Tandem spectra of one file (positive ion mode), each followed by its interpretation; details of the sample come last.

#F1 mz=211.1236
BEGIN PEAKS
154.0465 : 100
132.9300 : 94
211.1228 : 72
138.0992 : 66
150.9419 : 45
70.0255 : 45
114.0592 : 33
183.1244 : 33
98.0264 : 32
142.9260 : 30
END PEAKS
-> Formula: undetermined. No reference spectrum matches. Eluted at 0.1 min.

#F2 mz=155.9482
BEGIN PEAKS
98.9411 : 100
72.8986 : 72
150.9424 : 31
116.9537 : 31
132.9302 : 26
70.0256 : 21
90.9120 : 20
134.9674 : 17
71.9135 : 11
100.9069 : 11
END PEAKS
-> Likely inorganic or metal-containing ion. Eluted at 0.1 min.

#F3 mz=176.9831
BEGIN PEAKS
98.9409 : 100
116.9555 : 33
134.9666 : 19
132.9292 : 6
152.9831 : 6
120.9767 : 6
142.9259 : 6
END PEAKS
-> Likely inorganic or metal-containing ion. Eluted at 0.2 min.

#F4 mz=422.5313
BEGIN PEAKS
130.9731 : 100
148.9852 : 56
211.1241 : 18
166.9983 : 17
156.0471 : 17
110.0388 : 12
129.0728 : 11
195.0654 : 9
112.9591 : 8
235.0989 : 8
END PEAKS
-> Likely inorganic or metal-containing ion. This scan alone may not settle the call. Eluted at 0.2 min.

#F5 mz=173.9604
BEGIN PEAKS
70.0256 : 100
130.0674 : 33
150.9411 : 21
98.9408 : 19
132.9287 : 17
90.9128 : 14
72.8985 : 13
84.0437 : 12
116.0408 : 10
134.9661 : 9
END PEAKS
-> Formula: undetermined. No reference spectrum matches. Eluted at 0.2 min.

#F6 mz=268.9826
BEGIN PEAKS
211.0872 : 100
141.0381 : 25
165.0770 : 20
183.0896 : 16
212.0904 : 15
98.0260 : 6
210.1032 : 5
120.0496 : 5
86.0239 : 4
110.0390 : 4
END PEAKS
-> Likely inorganic or metal-containing ion. This scan alone may not settle the call. Eluted at 0.2 min.

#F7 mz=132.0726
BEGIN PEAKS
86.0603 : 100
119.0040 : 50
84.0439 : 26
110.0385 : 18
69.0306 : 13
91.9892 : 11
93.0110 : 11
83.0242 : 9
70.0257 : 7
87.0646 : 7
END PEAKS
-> Formula: undetermined. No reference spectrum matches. Eluted at 0.3 min.

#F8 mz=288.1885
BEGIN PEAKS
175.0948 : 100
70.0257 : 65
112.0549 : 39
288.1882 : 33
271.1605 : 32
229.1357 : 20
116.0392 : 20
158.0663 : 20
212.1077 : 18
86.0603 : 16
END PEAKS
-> Losses from the precursor: NH3 to 271.1605. By mass alone: 86.0603 C4H8NO+. Formula: undetermined. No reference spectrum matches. Eluted at 0.3 min.

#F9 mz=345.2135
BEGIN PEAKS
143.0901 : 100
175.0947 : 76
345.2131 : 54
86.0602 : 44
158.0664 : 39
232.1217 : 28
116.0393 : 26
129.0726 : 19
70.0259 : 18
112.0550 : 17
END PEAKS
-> By mass alone: 86.0602 C4H8NO+. Formula: undetermined. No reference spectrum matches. Eluted at 0.3 min.

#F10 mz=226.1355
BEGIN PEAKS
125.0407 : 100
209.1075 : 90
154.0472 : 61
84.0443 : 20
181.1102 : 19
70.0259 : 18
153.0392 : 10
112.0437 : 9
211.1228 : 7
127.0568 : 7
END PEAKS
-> Ion C14H16N3+, likely [M+H]+ of C14H15N3; structure open. Much of the strong signal is not assigned to this ion. Eluted at 0.3 min.

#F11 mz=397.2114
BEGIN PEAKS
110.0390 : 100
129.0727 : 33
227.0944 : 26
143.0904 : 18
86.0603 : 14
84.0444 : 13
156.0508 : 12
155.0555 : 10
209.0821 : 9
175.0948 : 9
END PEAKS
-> By mass alone: 86.0603 C4H8NO+, 84.0444 C4H6NO+. Formula: undetermined. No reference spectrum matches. Eluted at 0.4 min.

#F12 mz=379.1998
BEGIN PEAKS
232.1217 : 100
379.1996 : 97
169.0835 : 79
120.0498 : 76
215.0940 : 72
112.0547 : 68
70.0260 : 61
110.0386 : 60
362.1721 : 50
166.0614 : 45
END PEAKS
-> Losses from the precursor: NH3 to 362.1721. Formula: undetermined. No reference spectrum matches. Eluted at 0.4 min.

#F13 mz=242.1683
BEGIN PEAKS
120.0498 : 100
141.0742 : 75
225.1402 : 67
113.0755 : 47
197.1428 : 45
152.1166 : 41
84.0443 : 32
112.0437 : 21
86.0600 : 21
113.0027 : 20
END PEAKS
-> Losses from the precursor: NH3 to 225.1402. Formula: undetermined. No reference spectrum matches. Eluted at 0.4 min.

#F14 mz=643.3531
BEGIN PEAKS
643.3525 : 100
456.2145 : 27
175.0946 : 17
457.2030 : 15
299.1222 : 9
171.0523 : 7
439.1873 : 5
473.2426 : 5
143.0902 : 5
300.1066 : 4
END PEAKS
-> Formula: undetermined. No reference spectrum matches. Eluted at 0.4 min.

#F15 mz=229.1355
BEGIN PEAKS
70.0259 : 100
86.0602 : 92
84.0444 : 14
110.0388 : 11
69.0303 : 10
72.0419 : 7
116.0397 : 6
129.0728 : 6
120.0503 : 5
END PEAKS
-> By mass alone: 86.0602 C4H8NO+, 84.0444 C4H6NO+. Formula: undetermined. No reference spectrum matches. Eluted at 0.5 min.

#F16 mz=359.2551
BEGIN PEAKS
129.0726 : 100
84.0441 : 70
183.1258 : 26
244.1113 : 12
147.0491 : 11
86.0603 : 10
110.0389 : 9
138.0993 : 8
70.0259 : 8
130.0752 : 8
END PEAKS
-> By mass alone: 86.0603 C4H8NO+, 84.0441 C4H6NO+. Possible markers: 84.0441 (glutamate or glutamine fragment). Formula: undetermined. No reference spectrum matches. Eluted at 0.5 min.

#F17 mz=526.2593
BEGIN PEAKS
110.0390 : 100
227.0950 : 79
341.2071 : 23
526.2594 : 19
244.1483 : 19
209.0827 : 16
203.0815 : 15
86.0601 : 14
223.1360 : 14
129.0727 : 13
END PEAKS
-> By mass alone: 86.0601 C4H8NO+. Formula candidates: C25H40N3O7S+ (93% of fragment height). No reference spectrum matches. Eluted at 0.5 min.

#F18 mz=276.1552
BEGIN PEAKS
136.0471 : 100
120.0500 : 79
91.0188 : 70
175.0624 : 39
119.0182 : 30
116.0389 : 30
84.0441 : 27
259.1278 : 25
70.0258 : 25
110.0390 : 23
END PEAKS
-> Losses from the precursor: NH3 to 259.1278. By mass alone: 84.0441 C4H6NO+. Possible markers: 84.0441 (glutamate or glutamine fragment). Formula: undetermined. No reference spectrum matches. Eluted at 0.5 min.

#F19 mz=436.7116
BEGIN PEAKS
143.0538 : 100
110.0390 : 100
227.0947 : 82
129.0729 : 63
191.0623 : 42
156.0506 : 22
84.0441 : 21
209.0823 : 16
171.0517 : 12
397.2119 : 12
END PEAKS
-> By mass alone: 84.0441 C4H6NO+. Possible markers: 84.0441 (glutamate or glutamine fragment). Formula: undetermined. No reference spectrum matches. Eluted at 0.6 min.

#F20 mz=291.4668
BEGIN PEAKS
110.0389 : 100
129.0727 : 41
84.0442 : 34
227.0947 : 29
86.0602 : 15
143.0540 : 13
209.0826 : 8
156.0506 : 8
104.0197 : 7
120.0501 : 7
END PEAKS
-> By mass alone: 86.0602 C4H8NO+, 84.0442 C4H6NO+. Possible markers: 84.0442 (glutamate or glutamine fragment). Formula: undetermined. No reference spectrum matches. Eluted at 0.6 min.

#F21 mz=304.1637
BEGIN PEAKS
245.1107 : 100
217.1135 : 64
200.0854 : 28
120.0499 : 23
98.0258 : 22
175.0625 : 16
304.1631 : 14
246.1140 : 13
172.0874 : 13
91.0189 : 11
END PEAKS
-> Reads as magnesium adduct ion (MgC14H29O3Cl+). This scan alone may not settle the call. Eluted at 0.6 min.

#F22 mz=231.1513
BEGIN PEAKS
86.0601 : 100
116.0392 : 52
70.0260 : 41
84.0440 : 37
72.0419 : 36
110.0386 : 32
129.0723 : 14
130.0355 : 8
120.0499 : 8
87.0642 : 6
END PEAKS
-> By mass alone: 86.0601 C4H8NO+, 84.0440 C4H6NO+. Possible markers: 84.0440 (glutamate or glutamine fragment). Formula: undetermined. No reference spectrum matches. Eluted at 0.6 min.

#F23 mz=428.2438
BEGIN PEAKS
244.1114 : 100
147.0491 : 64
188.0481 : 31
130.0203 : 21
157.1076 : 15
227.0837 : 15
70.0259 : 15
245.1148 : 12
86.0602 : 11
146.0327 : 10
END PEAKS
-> By mass alone: 157.1076 C6H13N4O+, 86.0602 C4H8NO+. Formula: undetermined. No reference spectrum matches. Eluted at 0.7 min.

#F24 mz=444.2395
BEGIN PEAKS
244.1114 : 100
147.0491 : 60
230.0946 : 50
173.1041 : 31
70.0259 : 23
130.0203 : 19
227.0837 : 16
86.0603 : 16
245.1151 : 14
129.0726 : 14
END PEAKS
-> By mass alone: 86.0603 C4H8NO+. Formula: undetermined. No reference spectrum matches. Eluted at 0.7 min.

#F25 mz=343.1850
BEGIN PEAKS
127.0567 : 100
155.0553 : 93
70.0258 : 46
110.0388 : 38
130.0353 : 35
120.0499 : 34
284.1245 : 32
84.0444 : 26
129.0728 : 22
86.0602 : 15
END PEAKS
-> By mass alone: 86.0602 C4H8NO+, 84.0444 C4H6NO+. Possible markers: 84.0444 (glutamate or glutamine fragment). Formula: undetermined. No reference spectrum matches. Eluted at 0.7 min.

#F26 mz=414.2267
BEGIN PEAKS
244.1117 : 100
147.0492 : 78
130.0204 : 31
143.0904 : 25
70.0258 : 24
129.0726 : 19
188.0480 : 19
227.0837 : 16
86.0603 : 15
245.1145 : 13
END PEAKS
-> Reads as magnesium adduct ion (MgC18H36N3O4S+). Eluted at 0.7 min.

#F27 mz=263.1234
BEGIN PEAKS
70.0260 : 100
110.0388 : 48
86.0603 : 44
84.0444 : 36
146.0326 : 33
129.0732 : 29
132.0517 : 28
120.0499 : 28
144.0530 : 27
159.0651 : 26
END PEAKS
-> By mass alone: 86.0603 C4H8NO+, 84.0444 C4H6NO+. Possible markers: 84.0444 (glutamate or glutamine fragment). Formula: undetermined. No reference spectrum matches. Eluted at 0.8 min.

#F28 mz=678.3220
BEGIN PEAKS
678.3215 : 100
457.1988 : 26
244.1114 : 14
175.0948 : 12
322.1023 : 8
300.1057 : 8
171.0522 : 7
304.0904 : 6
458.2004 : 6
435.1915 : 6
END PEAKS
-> Formula candidates: C37H48N3O7S+ (93% of fragment height). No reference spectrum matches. Eluted at 0.8 min.

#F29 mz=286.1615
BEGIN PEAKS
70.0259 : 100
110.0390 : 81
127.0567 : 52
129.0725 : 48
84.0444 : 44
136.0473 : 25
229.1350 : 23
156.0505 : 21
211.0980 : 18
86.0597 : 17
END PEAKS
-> By mass alone: 86.0597 C4H8NO+, 84.0444 C4H6NO+. Possible markers: 84.0444 (glutamate or glutamine fragment). Formula: undetermined. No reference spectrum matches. Eluted at 0.8 min.

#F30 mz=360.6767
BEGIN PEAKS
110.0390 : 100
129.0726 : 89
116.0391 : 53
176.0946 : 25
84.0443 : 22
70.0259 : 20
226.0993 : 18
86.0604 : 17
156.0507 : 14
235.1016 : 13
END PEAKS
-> By mass alone: 86.0604 C4H8NO+, 84.0443 C4H6NO+. Possible markers: 84.0443 (glutamate or glutamine fragment). Formula: undetermined. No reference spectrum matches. Eluted at 0.9 min.

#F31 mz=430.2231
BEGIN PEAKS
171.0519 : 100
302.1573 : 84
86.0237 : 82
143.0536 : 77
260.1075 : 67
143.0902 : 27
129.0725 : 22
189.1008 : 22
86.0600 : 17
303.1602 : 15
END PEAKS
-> By mass alone: 86.0600 C4H8NO+, 86.0237 C3H4NO2+. Formula: undetermined. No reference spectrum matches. Eluted at 0.9 min.

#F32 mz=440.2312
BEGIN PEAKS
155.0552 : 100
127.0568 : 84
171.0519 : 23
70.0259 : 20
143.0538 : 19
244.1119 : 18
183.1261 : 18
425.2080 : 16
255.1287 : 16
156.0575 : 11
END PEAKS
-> Formula: undetermined. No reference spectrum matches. Eluted at 1.0 min.

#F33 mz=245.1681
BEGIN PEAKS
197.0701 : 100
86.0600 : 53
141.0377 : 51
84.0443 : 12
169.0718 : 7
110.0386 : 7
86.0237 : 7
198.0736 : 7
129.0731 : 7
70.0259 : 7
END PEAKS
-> By mass alone: 86.0600 C4H8NO+, 84.0443 C4H6NO+. Formula: undetermined. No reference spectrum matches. Eluted at 1.0 min.

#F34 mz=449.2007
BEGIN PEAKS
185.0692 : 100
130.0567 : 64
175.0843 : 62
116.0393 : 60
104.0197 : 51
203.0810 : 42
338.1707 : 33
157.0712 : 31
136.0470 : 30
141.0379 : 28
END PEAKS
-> Formula: undetermined. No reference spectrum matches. Eluted at 1.0 min.

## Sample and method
Species: Paenibacillus
MS platform: impact HD
Study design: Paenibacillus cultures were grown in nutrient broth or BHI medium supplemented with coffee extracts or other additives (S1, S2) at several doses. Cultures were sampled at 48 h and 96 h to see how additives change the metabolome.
Material: bacterial culture extract
Medium: BHI
Time: 48 h
Dataset: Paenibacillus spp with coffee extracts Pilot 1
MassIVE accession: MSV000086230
